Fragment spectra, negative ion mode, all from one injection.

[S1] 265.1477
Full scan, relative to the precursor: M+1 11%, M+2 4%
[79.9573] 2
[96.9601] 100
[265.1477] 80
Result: [M-H]- of C12H26O4S; probably Dodecyl sulfate, CCCCCCCCCCCCOS(=O)(=O)O or a near isomer. RT 8.8 min. CE 40.
Possible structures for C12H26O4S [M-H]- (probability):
- Dodecyl sulfate, CCCCCCCCCCCCOS(=O)(=O)O (0.71)
- none of these (0.29)
Peaks:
- m/z 96.9601 HO4S-
- m/z 265.1477 C12H25O4S- precursor

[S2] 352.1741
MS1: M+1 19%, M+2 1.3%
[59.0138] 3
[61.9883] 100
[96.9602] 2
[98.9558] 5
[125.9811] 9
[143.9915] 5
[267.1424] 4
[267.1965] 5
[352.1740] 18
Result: Ranked ion formulas (unconfirmed): C14H30N3O3S2- (score 0.18, explains 70%). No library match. RT 8.8 min. CE 40.

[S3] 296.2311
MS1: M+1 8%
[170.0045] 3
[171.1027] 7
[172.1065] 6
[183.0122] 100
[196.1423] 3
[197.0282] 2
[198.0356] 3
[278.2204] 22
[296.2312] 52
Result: Ion formula C18H31O3-; adduct and structure open. The selected precursor is its M+1 isotope peak. RT 8.9 min. CE 40.

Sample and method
Sample origin: Mus musculus
Mass spectrometer: Thermo Q Exactive HF hybrid Orbitrap
Run details: time: 2 days; genotype: wild type; method: negative mode, BEH C18; material: brown adipose tissue; treatment: room temperature control 23 C
Title: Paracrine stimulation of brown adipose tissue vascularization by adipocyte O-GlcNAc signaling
